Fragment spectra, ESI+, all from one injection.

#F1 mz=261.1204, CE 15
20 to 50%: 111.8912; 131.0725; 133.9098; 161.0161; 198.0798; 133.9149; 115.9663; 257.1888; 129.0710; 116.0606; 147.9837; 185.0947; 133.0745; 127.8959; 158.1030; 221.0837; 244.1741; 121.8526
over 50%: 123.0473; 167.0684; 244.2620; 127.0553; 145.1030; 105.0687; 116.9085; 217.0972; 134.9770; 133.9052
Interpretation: Ion formula C12H18N2NaO3+; adduct and structure open. This ion alone may not settle the call. Some main peaks are unassigned, so the spectrum may be mixed. Eluted at 4.2 min.

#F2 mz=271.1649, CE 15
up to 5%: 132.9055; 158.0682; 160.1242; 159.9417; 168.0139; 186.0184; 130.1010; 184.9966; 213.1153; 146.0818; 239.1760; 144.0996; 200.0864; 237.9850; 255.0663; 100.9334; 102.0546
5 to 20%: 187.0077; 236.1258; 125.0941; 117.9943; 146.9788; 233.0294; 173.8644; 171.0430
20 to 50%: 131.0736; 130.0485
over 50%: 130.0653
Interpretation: C13H23N2O4+; most likely C13H22N2O4 as [M+H]+. No structure assigned. This scan alone may not settle the call. Eluted at 4.3 min.
Annotated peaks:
  m/z 130.0653 C9H8N+

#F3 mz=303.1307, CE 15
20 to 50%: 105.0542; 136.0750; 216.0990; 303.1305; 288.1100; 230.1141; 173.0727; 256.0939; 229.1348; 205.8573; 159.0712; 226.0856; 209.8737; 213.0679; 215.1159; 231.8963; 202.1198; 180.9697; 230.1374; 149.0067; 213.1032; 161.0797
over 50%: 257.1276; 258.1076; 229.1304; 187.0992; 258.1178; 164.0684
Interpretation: C14H20N2NaO4+; most likely C14H20N2O4 as [M+Na]+. No structure assigned. This ion alone may not settle the call. Eluted at 4.6 min.
Annotated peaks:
  m/z 303.1305 C14H20N2NaO4+ precursor
  m/z 257.1276 C13H18N2NaO2+ (CH2O2 lost)
  m/z 256.0939 C13H15NNaO3+ (CH5NO lost)
  m/z 230.1141 C12H17NNaO2+ (C2H3NO2 lost)
  m/z 229.1348 C14H17N2O+ (H3NaO3 lost)
  m/z 229.1304 C12H18N2NaO+ (C2H2O3 lost)
  m/z 216.0990 C11H15NNaO2+ (C3H5NO2 lost)
  m/z 215.1159 C11H16N2NaO+ (C3H4O3 lost)
  m/z 213.1032 C13H13N2O+ (CH7NaO3 lost)
  m/z 202.1198 C11H17NNaO+
  m/z 164.0684 C7H11NNaO2+
  m/z 161.0797 C7H13O4+
  m/z 136.0750 C8H10NO+
  m/z 105.0542 C4H9O3+

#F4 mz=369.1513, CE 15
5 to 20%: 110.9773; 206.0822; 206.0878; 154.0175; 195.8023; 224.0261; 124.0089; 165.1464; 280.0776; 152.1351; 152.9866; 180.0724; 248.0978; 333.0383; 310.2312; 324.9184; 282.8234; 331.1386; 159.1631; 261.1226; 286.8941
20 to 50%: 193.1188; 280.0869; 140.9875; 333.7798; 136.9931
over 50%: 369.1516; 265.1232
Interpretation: Ion formula probably C16H26NaO8+. This scan alone may not settle the call. Some main peaks are unassigned, so the spectrum may be mixed. Eluted at 4.4 min.

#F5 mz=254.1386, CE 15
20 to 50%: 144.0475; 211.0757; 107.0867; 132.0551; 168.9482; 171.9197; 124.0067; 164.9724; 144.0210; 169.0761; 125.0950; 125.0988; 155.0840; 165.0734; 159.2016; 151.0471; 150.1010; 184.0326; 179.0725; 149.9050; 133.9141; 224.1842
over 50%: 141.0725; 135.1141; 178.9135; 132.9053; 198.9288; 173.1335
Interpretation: Ion formula probably C13H20NO4+. This ion alone may not settle the call. Some main peaks are unassigned, so the spectrum may be mixed. Eluted at 4.4 min.

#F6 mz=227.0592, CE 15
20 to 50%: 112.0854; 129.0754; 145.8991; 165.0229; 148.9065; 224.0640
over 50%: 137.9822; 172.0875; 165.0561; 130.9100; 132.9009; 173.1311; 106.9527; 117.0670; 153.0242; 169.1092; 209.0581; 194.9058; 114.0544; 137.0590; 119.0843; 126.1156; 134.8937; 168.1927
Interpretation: Ion formula probably C8H11N4O2S+. This scan alone may not settle the call. Some main peaks are unassigned, so the spectrum may be mixed. Eluted at 4.2 min.

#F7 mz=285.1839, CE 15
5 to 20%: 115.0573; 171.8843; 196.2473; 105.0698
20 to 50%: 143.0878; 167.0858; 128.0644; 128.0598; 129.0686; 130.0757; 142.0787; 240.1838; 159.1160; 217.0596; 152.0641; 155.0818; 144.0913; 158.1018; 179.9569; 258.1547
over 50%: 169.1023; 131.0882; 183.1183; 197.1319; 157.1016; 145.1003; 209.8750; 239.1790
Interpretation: Ion formula C19H25O2+; adduct and structure open. Some main peaks are unassigned, so the spectrum may be mixed. Eluted at 4.6 min.

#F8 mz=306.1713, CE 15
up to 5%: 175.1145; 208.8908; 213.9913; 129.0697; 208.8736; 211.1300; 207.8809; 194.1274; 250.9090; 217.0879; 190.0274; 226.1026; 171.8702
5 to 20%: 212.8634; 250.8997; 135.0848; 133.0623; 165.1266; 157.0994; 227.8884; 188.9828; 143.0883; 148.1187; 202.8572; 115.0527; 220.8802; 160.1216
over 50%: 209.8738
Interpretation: Ion formula probably C17H24NO4+. This scan alone may not settle the call. Some main peaks are unassigned, so the spectrum may be mixed. Eluted at 4.9 min.

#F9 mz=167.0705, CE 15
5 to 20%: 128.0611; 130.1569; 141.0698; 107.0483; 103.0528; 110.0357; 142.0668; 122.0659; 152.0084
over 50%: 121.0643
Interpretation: C9H11O3+; most likely C9H10O3 as [M+H]+. No structure assigned. This scan alone may not settle the call. Eluted at 4.8 min.
Annotated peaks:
  m/z 121.0643 C8H9O+ (CH2O2 lost)
  m/z 107.0483 C7H7O+ (C2H4O2 lost)

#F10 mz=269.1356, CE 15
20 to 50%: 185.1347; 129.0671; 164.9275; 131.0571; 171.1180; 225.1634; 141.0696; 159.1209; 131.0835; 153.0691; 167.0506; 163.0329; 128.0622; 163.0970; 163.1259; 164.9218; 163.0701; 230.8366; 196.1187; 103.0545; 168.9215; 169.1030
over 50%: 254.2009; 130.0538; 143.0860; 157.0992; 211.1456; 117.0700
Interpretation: Low-mass fragments fit 171.1180 C13H15+, 143.0860 C11H11+, 117.0700 C9H9+, 103.0545 C8H7+. Eluted at 4.5 min.

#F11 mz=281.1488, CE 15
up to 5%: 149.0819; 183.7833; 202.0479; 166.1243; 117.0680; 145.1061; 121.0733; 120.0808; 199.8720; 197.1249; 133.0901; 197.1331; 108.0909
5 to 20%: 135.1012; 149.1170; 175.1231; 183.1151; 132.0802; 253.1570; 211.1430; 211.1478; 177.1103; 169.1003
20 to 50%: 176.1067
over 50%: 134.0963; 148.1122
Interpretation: C14H21N2O4+; most likely C14H20N2O4 as [M+H]+. No structure assigned. Eluted at 4.6 min.
Possible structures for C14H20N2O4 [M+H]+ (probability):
  CC(=O)NC(CCCCn1c(C)ccc1C=O)C(=O)O (in silico) (17%)
  none of these (83%)
Annotated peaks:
  m/z 253.1570 C13H21N2O3+ (CO lost)
  m/z 211.1430 C11H19N2O2+ (C3H2O2 lost)
  m/z 176.1067 C11H14NO+
  m/z 175.1231 C11H15N2+
  m/z 169.1003 C13H13+
  m/z 149.0819 C6H13O4+
  m/z 148.1122 C10H14N+
  m/z 134.0963 C9H12N+
  m/z 132.0802 C9H10N+

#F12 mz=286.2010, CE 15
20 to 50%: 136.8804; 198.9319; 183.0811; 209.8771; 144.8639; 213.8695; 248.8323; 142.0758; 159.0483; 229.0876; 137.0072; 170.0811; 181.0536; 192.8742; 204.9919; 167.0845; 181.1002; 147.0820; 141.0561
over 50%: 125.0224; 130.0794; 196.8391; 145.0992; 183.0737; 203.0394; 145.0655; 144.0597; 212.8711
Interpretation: Ion formula C15H28NO4+; adduct and structure open. This scan alone may not settle the call. Some main peaks are unassigned, so the spectrum may be mixed. Eluted at 4.7 min.

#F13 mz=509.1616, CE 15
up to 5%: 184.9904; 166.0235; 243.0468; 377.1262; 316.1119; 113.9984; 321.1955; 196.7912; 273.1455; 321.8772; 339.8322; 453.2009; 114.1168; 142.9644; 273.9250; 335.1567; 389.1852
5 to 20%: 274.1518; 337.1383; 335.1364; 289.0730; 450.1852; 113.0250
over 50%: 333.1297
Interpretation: Ion formula probably C22H30NaO12+. This scan alone may not settle the call. Eluted at 4.5 min.
Annotated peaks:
  m/z 377.1262 C19H21O8+
  m/z 333.1297 C16H22NaO6+
  m/z 289.0730 C15H13O6+
  m/z 243.0468 C8H12NaO7+

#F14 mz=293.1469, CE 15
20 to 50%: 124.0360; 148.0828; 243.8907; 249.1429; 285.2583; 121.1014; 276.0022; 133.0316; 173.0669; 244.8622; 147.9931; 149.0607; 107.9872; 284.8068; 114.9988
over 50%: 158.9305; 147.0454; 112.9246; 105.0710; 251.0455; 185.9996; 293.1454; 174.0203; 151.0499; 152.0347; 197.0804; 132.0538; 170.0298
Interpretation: Ion formula probably C13H22N2NaO4+. This ion alone may not settle the call. Eluted at 4.2 min.

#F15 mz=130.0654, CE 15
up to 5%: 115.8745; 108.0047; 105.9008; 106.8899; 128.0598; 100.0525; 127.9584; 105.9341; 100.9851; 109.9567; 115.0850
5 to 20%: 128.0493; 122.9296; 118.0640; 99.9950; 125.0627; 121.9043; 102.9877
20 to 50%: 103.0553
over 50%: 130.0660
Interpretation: Ion formula probably C9H8N+. Eluted at 4.3 min.

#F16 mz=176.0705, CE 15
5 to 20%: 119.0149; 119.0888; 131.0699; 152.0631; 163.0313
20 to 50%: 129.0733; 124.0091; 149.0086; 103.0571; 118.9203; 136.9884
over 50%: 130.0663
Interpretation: C10H10NO2+; most likely C10H9NO2 as [M+H]+. No structure assigned. Some main peaks are unassigned, so the spectrum may be mixed. Eluted at 4.3 min.

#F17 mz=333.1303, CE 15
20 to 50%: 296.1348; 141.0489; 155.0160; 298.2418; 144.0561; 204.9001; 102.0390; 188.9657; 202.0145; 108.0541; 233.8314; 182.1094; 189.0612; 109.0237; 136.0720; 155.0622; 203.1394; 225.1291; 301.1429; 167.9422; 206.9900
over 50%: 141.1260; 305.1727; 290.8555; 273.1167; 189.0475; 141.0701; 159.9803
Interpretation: Ion formula probably C16H22NaO6+. This ion alone may not settle the call. Some main peaks are unassigned, so the spectrum may be mixed. Eluted at 4.7 min.

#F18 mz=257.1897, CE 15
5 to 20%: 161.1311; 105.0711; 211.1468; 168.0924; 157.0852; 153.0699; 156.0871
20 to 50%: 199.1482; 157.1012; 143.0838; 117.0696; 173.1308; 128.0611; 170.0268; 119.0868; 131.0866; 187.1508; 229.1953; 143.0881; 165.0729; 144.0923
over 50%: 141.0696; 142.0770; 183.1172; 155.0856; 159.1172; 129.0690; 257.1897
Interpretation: Ion formula probably C18H25O+. This scan alone may not settle the call. Eluted at 4.3 min.
Annotated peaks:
  m/z 257.1897 C18H25O+ precursor
  m/z 229.1953 C17H25+ (CO lost)
  m/z 211.1468 C16H19+ (C2H6O lost)
  m/z 199.1482 C15H19+ (C3H6O lost)
  m/z 183.1172 C14H15+ (C4H10O lost)
  m/z 159.1172 C12H15+ (C6H10O lost)
  m/z 157.1012 C12H13+
  m/z 155.0856 C12H11+
  m/z 141.0696 C11H9+
  m/z 131.0866 C10H11+
  m/z 129.0690 C10H9+
  m/z 119.0868 C9H11+
  m/z 117.0696 C9H9+
  m/z 105.0711 C8H9+

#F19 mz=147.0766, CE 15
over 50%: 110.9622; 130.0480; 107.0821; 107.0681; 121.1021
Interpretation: Ion formula probably C5H11N2O3+. Some main peaks are unassigned, so the spectrum may be mixed. Eluted at 4.4 min.

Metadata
Instrument: Waters SYNAPT G2-S
